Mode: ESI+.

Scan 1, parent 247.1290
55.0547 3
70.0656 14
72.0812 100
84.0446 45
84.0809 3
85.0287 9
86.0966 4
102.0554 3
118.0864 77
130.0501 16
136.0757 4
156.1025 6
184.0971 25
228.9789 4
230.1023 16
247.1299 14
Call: [M+H]+ of C10H18N2O5, probably gamma-glutamylvaline, CC(C)C(NC(=O)CCC(N)C(=O)O)C(=O)O. Class: Carboxylic acids and derivatives. Elutes at 0.4 min.
Peak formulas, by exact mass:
  70.0656 = C4H8N+
  72.0812 = C4H10N+ valine immonium
  84.0446 = C4H6NO+
  85.0287 = C4H5O2+
  86.0966 = C5H12N+
  118.0864 = C5H12NO2+ (*NC(C(=O)O)C(C)C)
  130.0501 = C5H8NO3+ (*C(=O)CCC(N)C(=O)O)
  156.1025 = C8H14NO2+
  184.0971 = C9H14NO3+
  230.1023 = C10H16NO5+
  247.1299 = precursor
Candidates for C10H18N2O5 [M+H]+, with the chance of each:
  0.70 gamma-glutamylvaline, CC(C)C(NC(=O)CCC(N)C(=O)O)C(=O)O
  0.04 2-amino-5-[[(1S)-1-carboxybutyl]amino]-5-oxopentanoic acid, CCCC(NC(=O)CCC(N)C(=O)O)C(=O)O
  0.26 something else

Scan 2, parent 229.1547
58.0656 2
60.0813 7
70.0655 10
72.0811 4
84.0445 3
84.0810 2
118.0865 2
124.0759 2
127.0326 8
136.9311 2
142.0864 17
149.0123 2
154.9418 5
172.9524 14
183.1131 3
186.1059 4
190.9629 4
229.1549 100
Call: [M]+ of C11H21N2O3; best candidate, uncertain: Tmap, CC(C(=O)N1CCCC1C(=O)[O-])[N+](C)(C)C. Class: Carboxylic acids and derivatives. This scan alone may not settle the call. Elutes at 0.4 min.
Peak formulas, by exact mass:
  58.0656 = C3H8N+
  60.0813 = C3H10N+
  70.0655 = C4H8N+
  72.0811 = C4H10N+
  84.0445 = C4H6NO+
  84.0810 = C5H10N+
  118.0865 = C5H12NO2+
  124.0759 = C7H10NO+
  142.0864 = C7H12NO2+
  183.1131 = C9H15N2O2+
  229.1549 = precursor
Candidates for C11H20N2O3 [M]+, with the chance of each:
  0.67 Tmap, CC(C(=O)N1CCCC1C(=O)[O-])[N+](C)(C)C
  0.33 something else

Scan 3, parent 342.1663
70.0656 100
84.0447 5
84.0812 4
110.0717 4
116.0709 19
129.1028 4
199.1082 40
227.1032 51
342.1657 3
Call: Likely Pro-Glu-Pro, O=C(O)CCC(NC(=O)C1CCCN1)C(=O)N1CCCC1C(=O)O or a close isomer (C15H23N3O6, [M+H]+). Class: Polypeptides. Elutes at 0.4 min.
Peak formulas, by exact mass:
  70.0656 = C4H8N+
  84.0447 = C4H6NO+
  84.0812 = C5H10N+
  116.0709 = C5H10NO2+
  199.1082 = C9H15N2O3+
  227.1032 = C10H15N2O4+
  342.1657 = precursor
Candidates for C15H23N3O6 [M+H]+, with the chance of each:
  0.73 Pro-Glu-Pro, O=C(O)CCC(NC(=O)C1CCCN1)C(=O)N1CCCC1C(=O)O
  0.27 something else

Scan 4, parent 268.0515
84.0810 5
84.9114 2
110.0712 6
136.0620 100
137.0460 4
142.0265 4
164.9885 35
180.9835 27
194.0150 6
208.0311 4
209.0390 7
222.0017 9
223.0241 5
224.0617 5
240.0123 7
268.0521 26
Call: The ion is C9H15KN3O2S+. Another ion of the same compound would help confirm this. Elutes at 0.3 min.

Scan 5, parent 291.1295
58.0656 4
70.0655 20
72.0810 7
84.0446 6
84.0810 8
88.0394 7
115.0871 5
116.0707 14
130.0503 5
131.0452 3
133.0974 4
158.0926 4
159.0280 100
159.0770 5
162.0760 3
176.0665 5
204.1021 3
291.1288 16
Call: [M+H]+ of C10H18N4O6, probably Argininosuccinic acid, N=C(NCCCC(N)C(=O)O)NC(CC(=O)O)C(=O)O. Class: Carboxylic acids and derivatives. Elutes at 0.3 min.
Peak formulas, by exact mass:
  70.0655 = C4H8N+
  72.0810 = C4H10N+
  84.0446 = C4H6NO+
  84.0810 = C5H10N+
  88.0394 = C3H6NO2+
  115.0871 = C5H11N2O+
  116.0707 = C5H10NO2+ (*CCCC(N)C(=O)O)
  130.0503 = C5H8NO3+
  133.0974 = C5H13N2O2+ (*NCCCC(N)C(=O)O)
  158.0926 = C6H12N3O2+ (*C(=N)NCCCC(N)C(=O)O)
  159.0280 = C4H5N3O4+•
  159.0770 = C6H11N2O3+
  176.0665 = C5H10N3O4+ (*NC(=N)NC(CC(=O)O)C(=O)O)
  291.1288 = precursor
Candidates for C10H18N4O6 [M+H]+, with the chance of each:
  0.87 Argininosuccinic acid, N=C(NCCCC(N)C(=O)O)NC(CC(=O)O)C(=O)O
  0.13 something else

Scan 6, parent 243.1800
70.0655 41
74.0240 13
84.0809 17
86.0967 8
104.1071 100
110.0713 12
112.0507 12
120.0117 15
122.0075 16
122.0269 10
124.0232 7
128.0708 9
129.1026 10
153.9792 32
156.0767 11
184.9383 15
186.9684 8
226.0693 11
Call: By mass alone: 156.0767 C6H10N3O2+, 129.1026 C6H13N2O+, 128.0708 C6H10NO2+, 112.0507 C4H6N3O+, 110.0713 C5H8N3+, 104.1071 C5H14NO+, 86.0967 C5H12N+, 84.0809 C5H10N+, 74.0240 C2H4NO2+, 70.0655 C4H8N+. No formula scored well. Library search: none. Elutes at 0.2 min.

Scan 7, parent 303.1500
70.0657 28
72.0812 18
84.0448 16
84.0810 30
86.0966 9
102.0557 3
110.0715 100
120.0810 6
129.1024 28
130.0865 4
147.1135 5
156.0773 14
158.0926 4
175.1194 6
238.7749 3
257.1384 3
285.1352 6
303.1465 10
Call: By mass alone: 129.1024 C6H13N2O+, 120.0810 C8H10N+, 110.0715 C5H8N3+, 86.0966 C5H12N+, 84.0810 C5H10N+, 84.0448 C4H6NO+, 72.0812 C4H10N+, 70.0657 C4H8N+. No formula scored well. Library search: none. Elutes at 0.4 min.

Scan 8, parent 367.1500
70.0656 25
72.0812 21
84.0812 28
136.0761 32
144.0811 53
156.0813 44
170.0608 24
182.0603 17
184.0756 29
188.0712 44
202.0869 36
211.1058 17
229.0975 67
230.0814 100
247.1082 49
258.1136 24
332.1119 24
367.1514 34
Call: [M+H]+ of C17H22N2O7; best candidate, uncertain: Tryptophan 2-C-mannoside, NC(Cc1c(C2OC(CO)C(O)C(O)C2O)[nH]c2ccccc12)C(=O)O. Elutes at 0.5 min.
Peak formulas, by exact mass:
  70.0656 = C4H8N+
  72.0812 = C4H10N+
  84.0812 = C5H10N+
  136.0761 = C8H10NO+
  144.0811 = C10H10N+
  156.0813 = C11H10N+
  170.0608 = C11H8NO+
  182.0603 = C12H8NO+
  184.0756 = C12H10NO+
  188.0712 = C11H10NO2+
  202.0869 = C12H12NO2+
  229.0975 = C13H13N2O2+
  230.0814 = C13H12NO3+
  247.1082 = C13H15N2O3+
  258.1136 = C15H16NO3+
  332.1119 = C17H18NO6+
  367.1514 = precursor
Candidates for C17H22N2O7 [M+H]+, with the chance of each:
  0.53 Tryptophan 2-C-mannoside, NC(Cc1c(C2OC(CO)C(O)C(O)C2O)[nH]c2ccccc12)C(=O)O
  0.12 1-beta-D-Glucopyranosyl-L-tryptophan, NC(Cc1cn(C2OC(CO)C(O)C(O)C2O)c2ccccc12)C(=O)O
  0.07 O=C(O)C1Cc2c([nH]c3ccccc23)C(C(O)C(O)C(O)C(O)CO)N1
  0.03 NC(Cc1c[nH]c2ccccc12)C(=O)OC1C(O)OC(CO)C(O)C1O
  0.25 something else

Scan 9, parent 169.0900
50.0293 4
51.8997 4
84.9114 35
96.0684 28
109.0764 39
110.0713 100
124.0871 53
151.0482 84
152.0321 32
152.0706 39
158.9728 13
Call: No formula scored well. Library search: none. Elutes at 0.2 min.

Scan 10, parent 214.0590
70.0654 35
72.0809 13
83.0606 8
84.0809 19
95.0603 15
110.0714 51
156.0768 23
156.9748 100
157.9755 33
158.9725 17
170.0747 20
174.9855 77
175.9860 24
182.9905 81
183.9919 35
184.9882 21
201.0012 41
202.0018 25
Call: Ion formula probably C6H13KN3O3+. Another ion of the same compound would help confirm this. Elutes at 0.3 min.

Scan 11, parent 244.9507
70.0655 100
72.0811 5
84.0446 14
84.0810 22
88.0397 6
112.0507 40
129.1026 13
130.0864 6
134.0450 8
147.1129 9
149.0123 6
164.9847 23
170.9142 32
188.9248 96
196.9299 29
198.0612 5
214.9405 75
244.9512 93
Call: Likely inorganic or metal-containing ion. This scan alone may not settle the call. Elutes at 0.3 min.

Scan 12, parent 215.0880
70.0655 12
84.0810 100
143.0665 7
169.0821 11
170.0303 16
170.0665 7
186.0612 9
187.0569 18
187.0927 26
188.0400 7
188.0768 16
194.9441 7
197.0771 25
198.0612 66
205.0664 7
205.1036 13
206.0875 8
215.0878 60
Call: Neutral losses: NH3 to 198.0612, H2O to 197.0771, CO to 187.0927, C2H4 to 187.0569. No formula scored well. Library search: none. Elutes at 0.2 min.

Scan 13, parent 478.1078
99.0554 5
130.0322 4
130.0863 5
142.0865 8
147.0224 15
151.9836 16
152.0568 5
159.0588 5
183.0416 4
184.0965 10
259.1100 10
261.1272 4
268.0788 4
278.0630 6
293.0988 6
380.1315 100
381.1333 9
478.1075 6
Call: Neutral losses: H3PO4 to 380.1315. By mass alone: 142.0865 C7H12NO2+, 99.0554 C4H7N2O+. No formula scored well. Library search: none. Elutes at 0.4 min.

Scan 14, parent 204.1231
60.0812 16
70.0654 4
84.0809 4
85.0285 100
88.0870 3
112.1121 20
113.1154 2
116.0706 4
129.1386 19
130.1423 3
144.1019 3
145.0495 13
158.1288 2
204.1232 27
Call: Tentatively Acetylcarnitine, CC(=O)OC(CC(=O)O)C[N+](C)(C)C or a related isomer (C9H18NO4, [M]+). Elutes at 0.3 min.
Peak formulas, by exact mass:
  60.0812 = C3H10N+
  70.0654 = C4H8N+
  84.0809 = C5H10N+
  85.0285 = C4H5O2+
  112.1121 = C7H14N+
  145.0495 = C6H9O4+
  204.1232 = precursor
Candidates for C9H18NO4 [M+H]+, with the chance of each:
  0.30 Acetylcarnitine, CC(=O)OC(CC(=O)O)C[N+](C)(C)C
  0.70 something else

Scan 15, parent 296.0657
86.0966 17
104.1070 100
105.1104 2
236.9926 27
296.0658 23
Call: [M+K]+ of C8H20NO6P, probably Glycero-3-phosphocholine, C[N+](C)(C)CCOP(=O)([O-])OCC(O)CO. Class: Glycerophospholipids. Elutes at 0.2 min.
Peak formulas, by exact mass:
  86.0966 = C5H12N+
  104.1070 = C5H14NO+ choline
  236.9926 = C5H11KO6P+ (*CCOP(=O)([O-])OCC(O)CO)
  296.0658 = precursor
Candidates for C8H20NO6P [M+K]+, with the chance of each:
  0.87 Glycero-3-phosphocholine, C[N+](C)(C)CCOP(=O)([O-])OCC(O)CO
  0.13 something else

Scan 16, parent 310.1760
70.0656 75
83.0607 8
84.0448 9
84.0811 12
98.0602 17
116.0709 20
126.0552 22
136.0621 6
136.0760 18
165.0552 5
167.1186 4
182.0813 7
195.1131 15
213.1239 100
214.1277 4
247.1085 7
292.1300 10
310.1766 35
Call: Likely Pro-Pro-Pro, O=C(O)C1CCCN1C(=O)C1CCCN1C(=O)C1CCCN1 or a close isomer (C15H23N3O4, [M+H]+). Class: Polypeptides. Elutes at 0.4 min.
Peak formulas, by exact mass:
  70.0656 = C4H8N+
  83.0607 = C4H7N2+
  84.0448 = C4H6NO+
  84.0811 = C5H10N+
  98.0602 = C5H8NO+
  116.0709 = C5H10NO2+
  126.0552 = C6H8NO2+
  136.0760 = C8H10NO+
  165.0552 = C9H9O3+
  167.1186 = C9H15N2O+
  182.0813 = C9H12NO3+
  195.1131 = C10H15N2O2+
  213.1239 = C10H17N2O3+
  247.1085 = C13H15N2O3+
  310.1766 = precursor
Candidates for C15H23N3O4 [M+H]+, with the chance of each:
  0.76 Pro-Pro-Pro, O=C(O)C1CCCN1C(=O)C1CCCN1C(=O)C1CCCN1
  0.24 something else

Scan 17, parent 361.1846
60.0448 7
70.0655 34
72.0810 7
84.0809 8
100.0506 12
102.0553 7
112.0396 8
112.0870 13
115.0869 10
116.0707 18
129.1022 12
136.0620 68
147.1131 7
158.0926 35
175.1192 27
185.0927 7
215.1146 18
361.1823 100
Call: Ion formula probably C13H25N6O6+. Elutes at 0.3 min.
Peak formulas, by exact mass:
  60.0448 = C2H6NO+
  70.0655 = C4H8N+
  72.0810 = C4H10N+
  84.0809 = C5H10N+
  100.0506 = C3H6N3O+
  102.0553 = C4H8NO2+
  112.0396 = C5H6NO2+
  112.0870 = C5H10N3+
  115.0869 = C5H11N2O+
  116.0707 = C5H10NO2+
  129.1022 = C6H13N2O+
  136.0620 = C5H6N5+
  147.1131 = C6H15N2O2+
  158.0926 = C6H12N3O2+
  175.1192 = C6H15N4O2+
  185.0927 = C8H13N2O3+
  215.1146 = C8H15N4O3+
  361.1823 = precursor

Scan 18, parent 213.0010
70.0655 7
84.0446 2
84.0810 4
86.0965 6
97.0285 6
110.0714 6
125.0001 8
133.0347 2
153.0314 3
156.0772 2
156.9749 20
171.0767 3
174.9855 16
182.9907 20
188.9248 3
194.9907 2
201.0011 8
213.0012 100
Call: Neutral losses: H2O to 194.9907, CH2O to 182.9907, HPO3 to 133.0347. No formula scored well. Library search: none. Elutes at 0.3 min.

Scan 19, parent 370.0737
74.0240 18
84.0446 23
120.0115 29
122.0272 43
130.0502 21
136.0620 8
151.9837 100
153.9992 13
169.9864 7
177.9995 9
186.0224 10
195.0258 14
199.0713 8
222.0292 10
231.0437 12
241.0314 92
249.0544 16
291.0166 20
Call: [M+H]+ of C11H19N3O7S2; best candidate, uncertain: NC(CCC(=O)NC(CSSCC(N)C(=O)O)C(=O)O)C(=O)O. Class: Carboxylic acids and derivatives. Elutes at 0.3 min.
Peak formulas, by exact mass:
  74.0240 = C2H4NO2+
  84.0446 = C4H6NO+
  120.0115 = C3H6NO2S+
  122.0272 = C3H8NO2S+
  130.0502 = C5H8NO3+
  186.0224 = C7H8NO3S+
  199.0713 = C8H11N2O4+
  222.0292 = C10H10N2S2+•
  231.0437 = C8H11N2O4S+
  241.0314 = C6H13N2O4S2+
  249.0544 = C8H13N2O5S+
Candidates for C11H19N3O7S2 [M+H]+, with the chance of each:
  0.61 NC(CCC(=O)NC(CSSCC(N)C(=O)O)C(=O)O)C(=O)O
  0.39 something else

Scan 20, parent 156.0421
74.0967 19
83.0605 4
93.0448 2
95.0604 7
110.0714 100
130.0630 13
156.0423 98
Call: Likely inorganic or metal-containing ion. This scan alone may not settle the call. Elutes at 0.2 min.

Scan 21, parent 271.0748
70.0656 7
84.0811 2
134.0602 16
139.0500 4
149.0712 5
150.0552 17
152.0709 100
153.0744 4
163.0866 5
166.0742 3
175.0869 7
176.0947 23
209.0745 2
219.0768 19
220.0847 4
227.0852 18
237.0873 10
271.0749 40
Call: [M+H]+ of C11H14N2O4S; best candidate, uncertain: Cc1ncc(CO)c(C2NC(C(=O)O)CS2)c1O. Class: Carboxylic acids and derivatives. Elutes at 0.4 min.
Peak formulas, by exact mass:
  70.0656 = C4H8N+
  134.0602 = C8H8NO+
  139.0500 = C6H7N2O2+
  149.0712 = C8H9N2O+
  150.0552 = C8H8NO2+
  152.0709 = C8H10NO2+
  163.0866 = C9H11N2O+
  175.0869 = C10H11N2O+
  176.0947 = C10H12N2O+•
  219.0768 = C11H11N2O3+
  227.0852 = C10H15N2O2S+
  237.0873 = C11H13N2O4+
  271.0749 = precursor
Candidates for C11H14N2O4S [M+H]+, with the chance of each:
  0.55 Cc1ncc(CO)c(C2NC(C(=O)O)CS2)c1O
  0.07 Cc1ncc(CO)c(C=NC(CS)C(=O)O)c1O (in silico)
  0.38 something else

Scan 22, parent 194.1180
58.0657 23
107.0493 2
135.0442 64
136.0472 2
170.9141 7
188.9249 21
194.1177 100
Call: Tentatively (4-carboxyphenyl)methyl-trimethylazanium, C[N+](C)(C)Cc1ccc(C(=O)O)cc1 or a related isomer (C11H16NO2, [M]+). Class: Benzene and substituted derivatives. Elutes at 0.0 min.
Peak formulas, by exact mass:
  58.0657 = C3H8N+
  135.0442 = C8H7O2+
  194.1177 = precursor
Candidates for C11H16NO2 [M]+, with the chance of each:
  0.39 (4-carboxyphenyl)methyl-trimethylazanium, C[N+](C)(C)Cc1ccc(C(=O)O)cc1
  0.03 (3-carboxyphenyl)methyl-trimethylazanium, C[N+](C)(C)Cc1cccc(C(=O)O)c1
  0.58 something else

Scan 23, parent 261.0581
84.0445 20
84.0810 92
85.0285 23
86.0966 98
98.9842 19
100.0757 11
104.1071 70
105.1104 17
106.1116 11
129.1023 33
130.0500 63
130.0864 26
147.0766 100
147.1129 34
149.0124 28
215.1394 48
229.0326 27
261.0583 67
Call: Neutral losses: CH4O to 229.0326. By mass alone: 130.0500 C5H8NO3+, 85.0285 C4H5O2+, 84.0445 C4H6NO+. No formula scored well. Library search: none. Elutes at 0.3 min.

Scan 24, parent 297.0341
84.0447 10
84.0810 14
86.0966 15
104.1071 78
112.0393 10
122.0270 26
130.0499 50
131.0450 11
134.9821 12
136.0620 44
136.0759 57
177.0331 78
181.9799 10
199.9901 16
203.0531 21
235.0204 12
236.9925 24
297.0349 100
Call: Neutral losses: C6H10O5 to 134.9821. By mass alone: 130.0499 C5H8NO3+, 112.0393 C5H6NO2+, 86.0966 C5H12N+, 84.0810 C5H10N+, 84.0447 C4H6NO+. No formula scored well. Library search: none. Elutes at 0.3 min.

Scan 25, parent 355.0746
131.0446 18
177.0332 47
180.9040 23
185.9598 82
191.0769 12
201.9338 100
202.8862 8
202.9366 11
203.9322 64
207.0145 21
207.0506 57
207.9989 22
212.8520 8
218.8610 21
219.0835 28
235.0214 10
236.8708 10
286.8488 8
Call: The ion is C10H19N4O6S2+. This scan alone may not settle the call. Elutes at 0.2 min.

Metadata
Source: Mus musculus
MS platform: Q Exactive
Sample: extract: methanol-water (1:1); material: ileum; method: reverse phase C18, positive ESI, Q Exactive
Study: ABX 3D Mouse Plates 1-16
Tags: 3DMouse
